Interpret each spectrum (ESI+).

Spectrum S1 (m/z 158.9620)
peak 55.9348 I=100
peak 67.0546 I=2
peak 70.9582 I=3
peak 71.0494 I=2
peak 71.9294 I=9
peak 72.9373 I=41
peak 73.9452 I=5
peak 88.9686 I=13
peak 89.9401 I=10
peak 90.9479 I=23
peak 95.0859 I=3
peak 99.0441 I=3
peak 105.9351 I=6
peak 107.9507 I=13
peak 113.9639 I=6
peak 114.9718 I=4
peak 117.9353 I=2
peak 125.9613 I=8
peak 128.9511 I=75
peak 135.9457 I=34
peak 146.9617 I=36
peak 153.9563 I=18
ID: Likely inorganic or metal-containing ion. RT = 217 s

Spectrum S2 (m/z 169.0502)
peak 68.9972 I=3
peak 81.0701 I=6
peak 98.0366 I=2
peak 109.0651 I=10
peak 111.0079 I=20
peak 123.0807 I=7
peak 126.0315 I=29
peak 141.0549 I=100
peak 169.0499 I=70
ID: Tentatively 2,6-Dimethoxyquinone, COC1=CC(=O)C=C(OC)C1=O (C8H8O4, [M+H]+). RT = 212 s.
Annotated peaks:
81.0701 = C6H9+ (C2O4 lost)
111.0079 = C5H3O3+ (C3H6O lost)
126.0315 = C6H6O3+•
141.0549 = C7H9O3+ (CO lost)
169.0499 = precursor
Candidates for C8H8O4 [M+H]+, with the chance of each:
2,6-Dimethoxyquinone, COC1=CC(=O)C=C(OC)C1=O (0.69)
2,5-Dimethoxy-1,4-benzoquinone, COC1=CC(=O)C(OC)=CC1=O (0.08)
4,5-dimethoxycyclohexa-3,5-diene-1,2-dione, COC1=CC(=O)C(=O)C=C1OC (0.07)
3,5-dimethoxycyclohexa-3,5-diene-1,2-dione, COC1=CC(=O)C(=O)C(OC)=C1 (0.03)
something else (0.13)

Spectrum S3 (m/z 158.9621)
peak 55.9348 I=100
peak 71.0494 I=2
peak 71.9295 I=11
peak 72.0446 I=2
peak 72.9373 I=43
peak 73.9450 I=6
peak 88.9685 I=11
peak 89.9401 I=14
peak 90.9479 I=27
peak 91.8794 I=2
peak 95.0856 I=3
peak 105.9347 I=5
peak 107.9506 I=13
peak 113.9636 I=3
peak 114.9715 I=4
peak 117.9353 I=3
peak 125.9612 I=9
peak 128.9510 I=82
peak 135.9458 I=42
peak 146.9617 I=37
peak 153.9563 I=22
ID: Likely inorganic or metal-containing ion. RT = 227 s

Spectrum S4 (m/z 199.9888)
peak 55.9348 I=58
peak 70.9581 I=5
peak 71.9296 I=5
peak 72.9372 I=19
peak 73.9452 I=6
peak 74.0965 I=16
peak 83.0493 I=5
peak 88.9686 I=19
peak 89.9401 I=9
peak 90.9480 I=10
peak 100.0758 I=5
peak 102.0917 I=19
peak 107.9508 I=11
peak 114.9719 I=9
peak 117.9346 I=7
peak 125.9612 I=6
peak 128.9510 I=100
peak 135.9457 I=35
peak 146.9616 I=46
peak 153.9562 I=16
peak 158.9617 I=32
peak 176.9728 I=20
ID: Likely inorganic or metal-containing ion. RT = 213 s

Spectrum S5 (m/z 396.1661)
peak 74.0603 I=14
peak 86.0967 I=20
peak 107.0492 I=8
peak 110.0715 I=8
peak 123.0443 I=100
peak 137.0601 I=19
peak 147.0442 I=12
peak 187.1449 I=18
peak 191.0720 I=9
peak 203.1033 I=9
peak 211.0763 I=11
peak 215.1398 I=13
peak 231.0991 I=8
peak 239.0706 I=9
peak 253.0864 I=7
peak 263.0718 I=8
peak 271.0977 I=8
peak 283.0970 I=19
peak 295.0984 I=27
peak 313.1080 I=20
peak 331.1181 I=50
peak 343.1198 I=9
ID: Ion formula probably C19H26NO8+. RT = 214 s.
Annotated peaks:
74.0603 = C3H8NO+
86.0967 = C5H12N+
107.0492 = C7H7O+
123.0443 = C7H7O2+
137.0601 = C8H9O2+
147.0442 = C9H7O2+
211.0763 = C14H11O2+
253.0864 = C16H13O3+
263.0718 = C17H11O3+
271.0977 = C16H15O4+
283.0970 = C17H15O4+
295.0984 = C18H15O4+
313.1080 = C18H17O5+ (CH9NO3 lost)
331.1181 = C18H19O6+ (CH7NO2 lost)
343.1198 = C19H19O6+ (2 H2O + NH3 lost)

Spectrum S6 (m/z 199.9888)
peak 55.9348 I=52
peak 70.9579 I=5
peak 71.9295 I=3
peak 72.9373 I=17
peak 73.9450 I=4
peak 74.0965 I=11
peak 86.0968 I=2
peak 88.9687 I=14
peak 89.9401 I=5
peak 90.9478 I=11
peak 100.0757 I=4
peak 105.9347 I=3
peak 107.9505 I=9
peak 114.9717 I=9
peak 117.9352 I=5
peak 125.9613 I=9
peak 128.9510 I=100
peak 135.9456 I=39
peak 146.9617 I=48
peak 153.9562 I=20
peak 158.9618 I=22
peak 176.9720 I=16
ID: Likely inorganic or metal-containing ion. RT = 224 s

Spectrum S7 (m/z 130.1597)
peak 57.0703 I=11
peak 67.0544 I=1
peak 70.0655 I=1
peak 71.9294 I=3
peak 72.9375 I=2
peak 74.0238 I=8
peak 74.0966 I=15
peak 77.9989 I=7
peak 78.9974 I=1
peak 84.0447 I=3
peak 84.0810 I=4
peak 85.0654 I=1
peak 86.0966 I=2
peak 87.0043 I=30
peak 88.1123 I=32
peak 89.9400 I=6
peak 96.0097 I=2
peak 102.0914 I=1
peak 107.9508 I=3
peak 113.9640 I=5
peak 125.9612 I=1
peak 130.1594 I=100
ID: Composition C8H20N+; not identified further. RT = 218 s

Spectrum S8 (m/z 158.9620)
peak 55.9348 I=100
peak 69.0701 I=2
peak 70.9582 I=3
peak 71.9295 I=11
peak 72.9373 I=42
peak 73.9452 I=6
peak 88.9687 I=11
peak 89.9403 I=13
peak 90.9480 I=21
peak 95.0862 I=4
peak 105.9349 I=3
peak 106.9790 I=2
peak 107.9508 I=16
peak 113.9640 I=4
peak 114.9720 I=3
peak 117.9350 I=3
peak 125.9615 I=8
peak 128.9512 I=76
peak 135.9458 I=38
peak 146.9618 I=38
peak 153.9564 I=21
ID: Likely inorganic or metal-containing ion. RT = 213 s

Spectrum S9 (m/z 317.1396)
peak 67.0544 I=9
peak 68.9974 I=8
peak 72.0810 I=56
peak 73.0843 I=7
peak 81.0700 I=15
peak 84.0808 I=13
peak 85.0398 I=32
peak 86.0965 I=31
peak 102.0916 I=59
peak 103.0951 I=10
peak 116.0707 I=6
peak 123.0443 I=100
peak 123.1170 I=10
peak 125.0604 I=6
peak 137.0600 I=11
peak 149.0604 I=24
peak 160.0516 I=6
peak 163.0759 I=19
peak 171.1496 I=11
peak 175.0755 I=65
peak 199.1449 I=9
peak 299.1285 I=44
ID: Losses from the precursor: H2O to 299.1285. Low-mass fragments fit 171.1496 C9H19N2O+, 125.0604 C7H9O2+, 123.1170 C9H15+, 123.0443 C7H7O2+, 116.0707 C5H10NO2+, 102.0916 C5H12NO+, 86.0965 C5H12N+, 85.0398 C3H5N2O+, 84.0808 C5H10N+, 81.0700 C6H9+, 72.0810 C4H10N+, 67.0544 C5H7+. Commonly read as 86.0965 (leucine or isoleucine immonium), though other structures fit. RT = 218 s

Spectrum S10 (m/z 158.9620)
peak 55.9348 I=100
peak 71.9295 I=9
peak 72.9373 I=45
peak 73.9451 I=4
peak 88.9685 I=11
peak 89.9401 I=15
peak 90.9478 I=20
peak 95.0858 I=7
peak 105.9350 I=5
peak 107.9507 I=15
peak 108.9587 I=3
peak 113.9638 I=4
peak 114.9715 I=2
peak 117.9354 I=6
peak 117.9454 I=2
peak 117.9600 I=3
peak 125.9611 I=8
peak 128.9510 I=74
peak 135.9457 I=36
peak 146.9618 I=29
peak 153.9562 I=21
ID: Likely inorganic or metal-containing ion. RT = 224 s

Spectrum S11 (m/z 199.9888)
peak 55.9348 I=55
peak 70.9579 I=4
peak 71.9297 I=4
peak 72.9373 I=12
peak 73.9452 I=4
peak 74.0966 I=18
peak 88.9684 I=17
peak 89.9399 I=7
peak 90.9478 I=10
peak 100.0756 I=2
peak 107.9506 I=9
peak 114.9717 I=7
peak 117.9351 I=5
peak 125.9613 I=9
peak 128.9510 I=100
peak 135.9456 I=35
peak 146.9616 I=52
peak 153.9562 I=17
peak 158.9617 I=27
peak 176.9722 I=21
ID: Likely inorganic or metal-containing ion. RT = 220 s

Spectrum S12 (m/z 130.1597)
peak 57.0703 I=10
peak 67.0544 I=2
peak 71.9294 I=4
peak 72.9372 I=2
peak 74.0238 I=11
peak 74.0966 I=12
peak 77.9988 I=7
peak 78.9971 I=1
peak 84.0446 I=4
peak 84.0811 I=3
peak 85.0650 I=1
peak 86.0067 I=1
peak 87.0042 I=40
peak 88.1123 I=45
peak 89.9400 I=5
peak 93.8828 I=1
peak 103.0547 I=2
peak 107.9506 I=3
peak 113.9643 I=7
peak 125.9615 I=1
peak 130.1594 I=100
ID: Composition C8H20N+; not identified further. RT = 214 s

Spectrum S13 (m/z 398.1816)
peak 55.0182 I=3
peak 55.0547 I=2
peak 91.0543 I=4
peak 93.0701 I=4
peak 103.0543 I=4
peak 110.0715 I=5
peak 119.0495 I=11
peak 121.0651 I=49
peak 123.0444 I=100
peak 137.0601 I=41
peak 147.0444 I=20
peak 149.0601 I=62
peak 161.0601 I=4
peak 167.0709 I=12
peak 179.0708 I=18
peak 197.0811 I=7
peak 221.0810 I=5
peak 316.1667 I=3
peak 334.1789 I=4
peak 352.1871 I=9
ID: Ion formula probably C19H28NO8+. RT = 219 s.
Annotated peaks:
93.0701 = C7H9+
103.0543 = C8H7+
119.0495 = C8H7O+
121.0651 = C8H9O+
123.0444 = C7H7O2+
137.0601 = C8H9O2+
147.0444 = C9H7O2+
149.0601 = C9H9O2+
161.0601 = C10H9O2+
167.0709 = C9H11O3+
179.0708 = C10H11O3+
197.0811 = C10H13O4+
221.0810 = C12H13O4+

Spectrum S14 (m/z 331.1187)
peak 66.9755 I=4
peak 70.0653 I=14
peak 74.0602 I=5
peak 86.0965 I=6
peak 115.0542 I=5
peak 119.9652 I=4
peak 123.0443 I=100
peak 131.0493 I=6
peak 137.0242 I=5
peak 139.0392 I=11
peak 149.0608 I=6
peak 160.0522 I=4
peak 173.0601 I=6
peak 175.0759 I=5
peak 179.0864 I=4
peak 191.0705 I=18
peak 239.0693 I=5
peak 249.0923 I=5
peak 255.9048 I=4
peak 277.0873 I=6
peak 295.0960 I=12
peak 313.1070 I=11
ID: Losses from the precursor: H2O to 313.1070. Low-mass fragments fit 139.0392 C7H7O3+, 123.0443 C7H7O2+, 115.0542 C9H7+, 86.0965 C5H12N+, 74.0602 C3H8NO+, 70.0653 C4H8N+. RT = 212 s

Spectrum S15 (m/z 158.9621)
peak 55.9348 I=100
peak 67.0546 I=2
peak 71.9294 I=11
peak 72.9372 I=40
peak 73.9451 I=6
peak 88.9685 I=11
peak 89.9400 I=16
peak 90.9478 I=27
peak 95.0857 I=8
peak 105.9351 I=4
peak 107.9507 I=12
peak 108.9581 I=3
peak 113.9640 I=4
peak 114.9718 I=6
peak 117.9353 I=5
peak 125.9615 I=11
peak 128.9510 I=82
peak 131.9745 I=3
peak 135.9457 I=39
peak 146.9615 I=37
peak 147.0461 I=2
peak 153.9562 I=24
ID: Likely inorganic or metal-containing ion. RT = 220 s

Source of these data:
Species: Mus musculus
Instrument: Q Exactive
Project: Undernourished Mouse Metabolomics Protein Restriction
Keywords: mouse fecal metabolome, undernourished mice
